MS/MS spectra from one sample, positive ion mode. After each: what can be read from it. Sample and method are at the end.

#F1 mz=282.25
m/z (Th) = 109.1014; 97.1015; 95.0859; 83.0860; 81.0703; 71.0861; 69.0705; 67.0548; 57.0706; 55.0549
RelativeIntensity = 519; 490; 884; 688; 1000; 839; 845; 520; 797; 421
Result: Low-mass fragments fit 81.0703 C6H9+, 71.0861 C5H11+, 69.0705 C5H9+, 67.0548 C5H7+. Retention time: 5.4 min.

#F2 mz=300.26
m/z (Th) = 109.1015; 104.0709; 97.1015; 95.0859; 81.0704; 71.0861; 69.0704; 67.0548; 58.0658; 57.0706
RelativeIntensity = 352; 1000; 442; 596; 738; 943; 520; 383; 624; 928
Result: Low-mass fragments fit 97.1015 C7H13+, 95.0859 C7H11+, 81.0704 C6H9+, 71.0861 C5H11+, 69.0704 C5H9+, 67.0548 C5H7+. Retention time: 5.4 min.

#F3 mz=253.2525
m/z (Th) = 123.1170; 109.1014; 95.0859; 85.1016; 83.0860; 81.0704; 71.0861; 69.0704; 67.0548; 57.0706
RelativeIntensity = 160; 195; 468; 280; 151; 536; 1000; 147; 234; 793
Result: Low-mass fragments fit 109.1014 C8H13+, 95.0859 C7H11+, 85.1016 C6H13+, 83.0860 C6H11+, 81.0704 C6H9+, 71.0861 C5H11+, 69.0704 C5H9+, 67.0548 C5H7+. Retention time: 5.4 min.

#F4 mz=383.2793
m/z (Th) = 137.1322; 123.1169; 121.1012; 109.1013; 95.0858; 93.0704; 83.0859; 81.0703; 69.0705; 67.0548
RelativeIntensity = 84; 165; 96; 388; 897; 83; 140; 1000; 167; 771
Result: Low-mass fragments fit 137.1322 C10H17+, 109.1013 C8H13+, 95.0858 C7H11+, 93.0704 C7H9+, 83.0859 C6H11+, 81.0703 C6H9+, 69.0705 C5H9+, 67.0548 C5H7+. Retention time: 5.4 min.

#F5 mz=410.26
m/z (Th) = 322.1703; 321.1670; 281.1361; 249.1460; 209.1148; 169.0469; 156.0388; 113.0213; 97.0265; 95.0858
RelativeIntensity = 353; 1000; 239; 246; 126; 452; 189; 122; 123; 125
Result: Low-mass fragments fit 95.0858 C7H11+. Retention time: 5.5 min.

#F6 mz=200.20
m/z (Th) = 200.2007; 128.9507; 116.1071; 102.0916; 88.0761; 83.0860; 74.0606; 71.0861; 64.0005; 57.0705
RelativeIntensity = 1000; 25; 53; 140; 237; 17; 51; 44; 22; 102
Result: Low-mass fragments fit 116.1071 C6H14NO+, 102.0916 C5H12NO+, 88.0761 C4H10NO+, 83.0860 C6H11+, 74.0606 C3H8NO+, 71.0861 C5H11+, 57.0705 C4H9+. Retention time: 5.4 min.

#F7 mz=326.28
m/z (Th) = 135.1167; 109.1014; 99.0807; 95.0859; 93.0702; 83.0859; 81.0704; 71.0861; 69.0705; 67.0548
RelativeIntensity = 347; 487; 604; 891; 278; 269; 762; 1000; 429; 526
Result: Low-mass fragments fit 109.1014 C8H13+, 99.0807 C6H11O+, 95.0859 C7H11+, 93.0702 C7H9+, 83.0859 C6H11+, 81.0704 C6H9+, 71.0861 C5H11+, 69.0705 C5H9+, 67.0548 C5H7+. Retention time: 5.4 min.

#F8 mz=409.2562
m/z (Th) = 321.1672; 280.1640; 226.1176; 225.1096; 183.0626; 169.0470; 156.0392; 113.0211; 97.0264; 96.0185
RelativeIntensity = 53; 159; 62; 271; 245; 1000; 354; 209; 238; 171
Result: No annotation. Retention time: 5.4 min.

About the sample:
Species: Euphorbiaceae
Acquired on: Q-Exactive Plus
Preparation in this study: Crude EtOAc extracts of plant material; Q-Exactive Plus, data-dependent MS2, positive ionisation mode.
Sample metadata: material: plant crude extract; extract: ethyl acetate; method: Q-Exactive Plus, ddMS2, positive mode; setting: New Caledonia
Project: New Caledonian Euphorbiaceae part1
Accession: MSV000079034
